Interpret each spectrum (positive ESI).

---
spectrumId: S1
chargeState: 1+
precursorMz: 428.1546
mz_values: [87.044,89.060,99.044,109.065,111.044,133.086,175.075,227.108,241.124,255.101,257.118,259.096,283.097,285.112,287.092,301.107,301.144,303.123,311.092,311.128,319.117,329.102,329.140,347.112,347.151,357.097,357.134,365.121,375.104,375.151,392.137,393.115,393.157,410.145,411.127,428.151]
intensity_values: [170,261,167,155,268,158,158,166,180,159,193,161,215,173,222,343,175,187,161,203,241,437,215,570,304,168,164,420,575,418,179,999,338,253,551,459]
label: ["C4H7O2+","C4H9O2+","C5H7O2+","C7H9O+","C6H7O2+","C6H13O3+","C11H11O2+","C15H15O2+",null,"C16H15O3+","C16H17O3+","C15H15O4+","C17H15O4+","C17H17O4+","C16H15O5+","C17H17O5+","C18H21O4+","C17H19O5+","C18H15O5+",null,null,"C18H17O6+ (loss of CH9NO4)",null,"C18H19O7+ (loss of CH7NO3)",null,"C19H17O7+ (loss of H9NO3)",null,null,null,null,null,null,null,"C19H24NO9+ (loss of H2O)",null,"C19H26NO10+ (precursor)"]
Ion formula C19H26NO10+; adduct and structure open. Confidence 0.99. It comes off at 3.6 min.

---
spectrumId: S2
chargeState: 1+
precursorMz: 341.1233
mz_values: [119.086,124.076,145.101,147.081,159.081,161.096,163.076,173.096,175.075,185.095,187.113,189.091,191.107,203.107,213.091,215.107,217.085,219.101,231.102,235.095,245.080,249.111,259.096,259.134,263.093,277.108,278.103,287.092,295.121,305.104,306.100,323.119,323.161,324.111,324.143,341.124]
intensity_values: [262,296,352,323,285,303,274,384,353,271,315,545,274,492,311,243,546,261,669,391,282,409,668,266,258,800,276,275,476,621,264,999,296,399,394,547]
label: ["C9H11+",null,"C11H13+","C10H11O+","C11H11O+","C11H13O+","C10H11O2+","C12H13O+","C11H11O2+","C13H13O+","C13H15O+","C12H13O2+","C12H15O2+","C13H15O2+","C14H13O2+","C14H15O2+","C13H13O3+","C13H15O3+","C14H15O3+",null,"C14H13O4+ (loss of C2H8O4)","C14H17O4+ (loss of C2H4O4)","C15H15O4+ (loss of CH6O4)",null,null,"C15H17O5+ (loss of CH2O2 + H2O)",null,"C16H15O5+ (loss of 3 H2O)",null,null,null,null,null,null,null,"C16H21O8+ (precursor)"]
Likely formula C16H20O8 ([M+H]+, ion C16H21O8+). Confidence 0.80. It comes off at 3.6 min.

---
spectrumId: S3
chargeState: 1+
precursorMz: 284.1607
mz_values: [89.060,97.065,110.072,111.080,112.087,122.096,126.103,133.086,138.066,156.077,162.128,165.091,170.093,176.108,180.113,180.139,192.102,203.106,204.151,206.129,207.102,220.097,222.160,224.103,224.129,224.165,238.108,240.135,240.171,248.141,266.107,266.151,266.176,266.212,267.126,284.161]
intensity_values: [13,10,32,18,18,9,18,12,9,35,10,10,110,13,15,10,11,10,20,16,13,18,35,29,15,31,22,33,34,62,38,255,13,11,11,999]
label: ["C4H9O2+","C6H9O+","C5H8N3+","C7H11O+","C5H10N3+",null,"C6H12N3+","C6H13O3+",null,"C6H10N3O2+",null,null,"C7H12N3O2+","C11H14NO+","C9H14N3O+","C11H18NO+","C11H14NO2+ (loss of C2H8N2O2)",null,null,"C11H16N3O+ (loss of C2H6O3)","C12H15O3+ (loss of CH7N3O)","C12H14NO3+ (loss of CH8N2O)","C12H20N3O+ (loss of CH2O3)","C10H14N3O3+ (loss of C3H8O)","C12H18NO3+ (loss of CH4N2O)",null,"C12H16NO4+ (loss of CH6N2)","C11H18N3O3+ (loss of C2H4O)","C12H22N3O2+ (loss of CO2)",null,null,"C13H20N3O3+ (loss of H2O)",null,null,null,"C13H22N3O4+ (precursor)"]
Ion formula probably C13H22N3O4+. Confidence 0.85. It comes off at 3.6 min.

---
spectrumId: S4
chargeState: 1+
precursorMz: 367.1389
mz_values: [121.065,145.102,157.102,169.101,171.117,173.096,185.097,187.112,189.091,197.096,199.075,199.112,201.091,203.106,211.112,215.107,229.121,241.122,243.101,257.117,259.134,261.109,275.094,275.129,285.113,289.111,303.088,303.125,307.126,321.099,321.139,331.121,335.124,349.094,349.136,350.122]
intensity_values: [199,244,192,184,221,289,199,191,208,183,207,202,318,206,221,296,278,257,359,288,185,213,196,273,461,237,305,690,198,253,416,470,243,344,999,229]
Fragments with one fitting formula: 171.117 C13H15+, 169.101 C13H13+, 157.102 C12H13+, 145.102 C11H13+, 121.065 C8H9O+. No confident formula. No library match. It comes off at 3.6 min.

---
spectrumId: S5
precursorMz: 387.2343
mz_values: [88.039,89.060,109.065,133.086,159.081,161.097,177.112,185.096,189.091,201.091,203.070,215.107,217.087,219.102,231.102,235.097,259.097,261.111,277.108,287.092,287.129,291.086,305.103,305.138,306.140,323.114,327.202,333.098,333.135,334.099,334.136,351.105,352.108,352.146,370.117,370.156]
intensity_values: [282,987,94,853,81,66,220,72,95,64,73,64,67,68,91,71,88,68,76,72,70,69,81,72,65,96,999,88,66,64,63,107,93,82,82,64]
label: ["C3H6NO2+","C4H9O2+","C7H9O+","C6H13O3+","C11H11O+","C11H13O+","C8H17O4+","C13H13O+","C12H13O2+","C13H13O2+","C12H11O3+",null,null,null,null,null,null,null,null,null,null,null,null,null,null,null,"C14H31O8+ (loss of CH4N2O)",null,null,null,null,null,null,null,null,null]
Likely formula C15H31NO9 ([M+NH4]+, ion C15H35N2O9+). Confidence 0.81. It comes off at 3.6 min.
Chance of each structure for C15H31NO9 [M+NH4]+: NC(=O)OCCOCCOCCOCCOCCOCCOCCO (in silico) 0.20; something else 0.80

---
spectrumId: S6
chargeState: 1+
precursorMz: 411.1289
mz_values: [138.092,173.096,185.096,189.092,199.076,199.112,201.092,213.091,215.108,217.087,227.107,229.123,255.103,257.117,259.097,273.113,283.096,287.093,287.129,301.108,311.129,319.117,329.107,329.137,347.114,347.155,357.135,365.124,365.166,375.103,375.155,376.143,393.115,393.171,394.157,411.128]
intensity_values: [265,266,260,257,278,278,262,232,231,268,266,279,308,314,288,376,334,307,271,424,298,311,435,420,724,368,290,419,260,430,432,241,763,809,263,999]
Ion formula C19H23O10+; adduct and structure open. A better scan would help confirm this. It comes off at 3.7 min.

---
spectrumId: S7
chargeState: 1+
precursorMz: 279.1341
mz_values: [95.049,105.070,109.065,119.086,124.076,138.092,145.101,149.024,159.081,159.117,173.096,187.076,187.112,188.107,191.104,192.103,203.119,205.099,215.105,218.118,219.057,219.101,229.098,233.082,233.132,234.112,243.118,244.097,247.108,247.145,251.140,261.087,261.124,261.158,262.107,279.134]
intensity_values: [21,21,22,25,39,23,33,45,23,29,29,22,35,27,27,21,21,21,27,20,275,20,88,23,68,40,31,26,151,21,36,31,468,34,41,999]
label: ["C6H7O+","C8H9+","C7H9O+","C9H11+","C7H10NO+","C8H12NO+","C11H13+","C8H5O3+","C11H11O+","C12H15+","C12H13O+","C12H11O2+ (loss of C2H8N2O2)","C13H15O+ (loss of CH4N2O3)","C12H14NO+ (loss of C2H5NO3)",null,null,"C12H15N2O+ (loss of C2H4O3)",null,null,"C13H16NO2+ (loss of CH3NO2)",null,"C13H15O3+ (loss of CH4N2O)","C13H13N2O2+ (loss of CH6O2)",null,null,"C13H16NO3+ (loss of CH3NO)",null,"C14H14NO3+ (loss of H2O + NH3)","C13H15N2O3+ (loss of CH4O)",null,"C13H19N2O3+ (loss of CO)",null,"C14H17N2O3+ (loss of H2O)",null,"C14H16NO4+ (loss of NH3)","C14H19N2O4+ (precursor)"]
Likely formula C14H18N2O4 ([M+H]+, ion C14H19N2O4+). A better scan would help confirm this. Confidence 0.75. It comes off at 3.7 min.
Chance of each structure for C14H18N2O4 [M+H]+: alpha-ribazole, Cc1cc2ncn(C3OC(CO)C(O)C3O)c2cc1C 0.10; something else 0.90

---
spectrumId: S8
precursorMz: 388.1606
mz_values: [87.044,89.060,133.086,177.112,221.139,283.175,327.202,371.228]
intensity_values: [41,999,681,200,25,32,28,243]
label: ["C4H7O2+","C4H9O2+","C6H13O3+","C8H17O4+",null,null,null,null]
Likely formula C17H22O9 ([M+NH4]+, ion C17H26NO9+). Confidence 0.87. It comes off at 3.7 min.

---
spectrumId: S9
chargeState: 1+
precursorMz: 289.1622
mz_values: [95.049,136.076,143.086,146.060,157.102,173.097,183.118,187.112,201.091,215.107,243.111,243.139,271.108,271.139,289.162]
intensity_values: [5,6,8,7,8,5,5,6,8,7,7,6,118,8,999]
Ion formula C12H26NaO6+; adduct and structure open. This ion alone may not settle the call. It comes off at 3.7 min.

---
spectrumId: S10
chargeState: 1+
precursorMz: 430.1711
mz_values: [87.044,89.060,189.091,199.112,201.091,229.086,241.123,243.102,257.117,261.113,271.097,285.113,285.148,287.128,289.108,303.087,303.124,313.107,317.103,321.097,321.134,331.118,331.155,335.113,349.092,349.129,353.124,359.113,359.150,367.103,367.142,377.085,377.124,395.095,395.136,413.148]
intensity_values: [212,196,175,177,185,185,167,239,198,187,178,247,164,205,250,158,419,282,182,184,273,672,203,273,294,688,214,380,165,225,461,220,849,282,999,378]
label: ["C4H7O2+","C4H9O2+","C12H13O2+","C14H15O+","C13H13O2+","C14H13O3+","C16H17O2+",null,"C16H17O3+","C15H17O4+","C16H15O4+","C17H17O4+","C18H21O3+","C17H19O4+","C16H17O5+","C16H15O6+","C17H19O5+","C18H17O5+","C17H17O6+","C16H17O7+","C17H21O6+","C18H19O6+ (loss of CH9NO4)",null,"C17H19O7+ (loss of C2H9NO3)","C17H17O8+ (loss of C2H11NO2)","C18H21O7+ (loss of CH7NO3)",null,"C19H19O7+ (loss of H9NO3)",null,"C17H19O9+ (loss of C2H9NO)",null,null,"C19H21O8+ (loss of 2 H2O + NH3)",null,null,null]
Likely formula C19H24O10 ([M+NH4]+, ion C19H28NO10+). Confidence 0.94. It comes off at 3.7 min.

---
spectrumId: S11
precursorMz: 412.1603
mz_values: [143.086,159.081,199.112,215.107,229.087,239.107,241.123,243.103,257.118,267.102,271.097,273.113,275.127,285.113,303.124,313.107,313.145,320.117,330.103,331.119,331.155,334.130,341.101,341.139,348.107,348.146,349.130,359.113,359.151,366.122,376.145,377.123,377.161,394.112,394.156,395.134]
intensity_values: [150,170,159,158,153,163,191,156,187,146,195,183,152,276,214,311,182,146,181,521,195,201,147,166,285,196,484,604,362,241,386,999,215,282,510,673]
label: ["C11H11+","C11H11O+","C14H15O+","C14H15O2+",null,"C16H15O2+","C16H17O2+",null,"C16H17O3+","C17H15O3+","C16H15O4+",null,"C16H19O4+","C17H17O4+","C17H19O5+","C18H17O5+ (loss of CH9NO4)",null,null,null,"C18H19O6+ (loss of CH7NO3)",null,null,"C19H17O6+ (loss of H9NO3)",null,null,null,null,"C19H19O7+ (loss of 2 H2O + NH3)",null,null,null,"C19H21O8+ (loss of H2O + NH3)",null,null,null,"C19H23O9+ (loss of NH3)"]
Likely formula C19H22O9 ([M+NH4]+, ion C19H26NO9+). Confidence 0.86. It comes off at 3.7 min.

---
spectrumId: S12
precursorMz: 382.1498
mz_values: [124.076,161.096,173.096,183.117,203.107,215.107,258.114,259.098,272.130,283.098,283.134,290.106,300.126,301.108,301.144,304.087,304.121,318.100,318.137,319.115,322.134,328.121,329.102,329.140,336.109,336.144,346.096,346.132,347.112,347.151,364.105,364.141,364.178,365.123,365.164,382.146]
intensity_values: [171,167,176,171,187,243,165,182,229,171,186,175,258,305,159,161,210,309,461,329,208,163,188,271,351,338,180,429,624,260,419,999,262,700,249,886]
Ion formula probably C18H24NO8+. A better scan would help confirm this. It comes off at 3.7 min.

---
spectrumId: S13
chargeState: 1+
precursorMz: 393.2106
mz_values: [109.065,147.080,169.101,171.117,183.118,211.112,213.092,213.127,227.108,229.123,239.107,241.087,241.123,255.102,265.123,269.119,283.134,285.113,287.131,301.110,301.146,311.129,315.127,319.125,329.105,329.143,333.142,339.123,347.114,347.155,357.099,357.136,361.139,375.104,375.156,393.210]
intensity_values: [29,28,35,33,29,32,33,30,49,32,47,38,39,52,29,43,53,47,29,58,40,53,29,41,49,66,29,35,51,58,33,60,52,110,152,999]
Ion formula probably C16H34NaO9+. This ion alone may not settle the call. It comes off at 3.7 min.

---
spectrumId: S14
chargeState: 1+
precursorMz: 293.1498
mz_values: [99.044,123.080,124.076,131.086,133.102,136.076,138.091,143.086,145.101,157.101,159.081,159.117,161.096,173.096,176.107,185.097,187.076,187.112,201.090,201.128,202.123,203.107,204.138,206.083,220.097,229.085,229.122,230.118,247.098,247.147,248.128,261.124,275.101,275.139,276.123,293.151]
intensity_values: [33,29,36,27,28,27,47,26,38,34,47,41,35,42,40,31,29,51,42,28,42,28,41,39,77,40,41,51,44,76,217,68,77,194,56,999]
label: ["C5H7O2+","C8H11O+","C7H10NO+","C10H11+","C10H13+","C8H10NO+","C8H12NO+","C11H11+","C11H13+","C12H13+","C11H11O+","C12H15+","C11H13O+","C12H13O+","C11H14NO+","C13H13O+","C12H11O2+","C13H15O+",null,"C14H17O+ (loss of CH4N2O3)","C13H16NO+ (loss of C2H5NO3)","C13H15O2+ (loss of C2H6N2O2)","C13H18NO+ (loss of C2H3NO3)",null,"C12H14NO3+ (loss of C3H7NO)",null,null,"C14H16NO2+ (loss of CH5NO2)",null,null,"C14H18NO3+ (loss of CH3NO)","C14H17N2O3+ (loss of CH4O)",null,"C15H19N2O3+ (loss of H2O)","C15H18NO4+ (loss of NH3)","C15H21N2O4+ (precursor)"]
Likely formula C15H20N2O4 ([M+H]+, ion C15H21N2O4+). Confidence 0.74. It comes off at 3.7 min.
Chance of each structure for C15H20N2O4 [M+H]+: Bripiodionen, CC(C)C1OC(=C2C(=O)C(CC(N)=O)N=C2O)C=CC1C 0.06; Epiderstatin, CC1CC(C)C(O)=NC1=CC(=O)CC1CC(=O)N=C(O)C1 0.05; something else 0.89

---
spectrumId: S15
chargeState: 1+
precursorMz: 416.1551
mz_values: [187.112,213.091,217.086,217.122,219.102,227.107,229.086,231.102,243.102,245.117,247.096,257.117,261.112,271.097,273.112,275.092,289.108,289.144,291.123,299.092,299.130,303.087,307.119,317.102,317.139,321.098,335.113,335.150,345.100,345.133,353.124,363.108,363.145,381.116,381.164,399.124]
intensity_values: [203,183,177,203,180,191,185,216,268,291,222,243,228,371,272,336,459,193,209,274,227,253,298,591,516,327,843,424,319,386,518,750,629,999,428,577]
label: ["C13H15O+","C14H13O2+","C13H13O3+","C14H17O2+","C13H15O3+","C15H15O2+",null,"C14H15O3+","C15H15O3+","C15H17O3+","C14H15O4+","C16H17O3+","C15H17O4+","C16H15O4+","C16H17O4+","C15H15O5+","C16H17O5+","C17H21O4+","C16H19O5+","C17H15O5+",null,"C16H15O6+","C16H19O6+","C17H17O6+ (loss of CH9NO4)",null,"C16H17O7+ (loss of C2H9NO3)","C17H19O7+ (loss of CH7NO3)",null,null,null,"C17H21O8+ (loss of CH5NO2)","C18H19O8+ (loss of 2 H2O + NH3)",null,null,null,null]
Likely formula C18H22O10 ([M+NH4]+, ion C18H26NO10+). Confidence 0.97. It comes off at 3.8 min.

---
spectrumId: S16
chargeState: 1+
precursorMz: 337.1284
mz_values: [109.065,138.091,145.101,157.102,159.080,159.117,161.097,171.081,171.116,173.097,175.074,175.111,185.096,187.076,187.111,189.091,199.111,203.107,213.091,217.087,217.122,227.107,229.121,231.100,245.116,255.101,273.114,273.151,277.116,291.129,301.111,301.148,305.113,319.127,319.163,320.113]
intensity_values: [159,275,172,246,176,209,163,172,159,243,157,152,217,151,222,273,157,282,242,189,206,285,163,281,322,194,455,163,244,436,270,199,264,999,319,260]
Mass differences fit C6H10O5 to 175.074, C6H8O6 to 161.097. Fragments with one fitting formula: 159.117 C12H15+, 157.102 C12H13+, 145.101 C11H13+, 138.091 C8H12NO+, 109.065 C7H9O+. No confident formula. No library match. It comes off at 3.8 min.

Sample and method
Source given for the study: environmental samples
Mass spectrometer: Q Exactive
This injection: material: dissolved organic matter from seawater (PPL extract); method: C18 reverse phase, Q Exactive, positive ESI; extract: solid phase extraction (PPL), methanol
Project: Lab ETNP 2017 and 2018
Tags: DOM, marine metabolomes
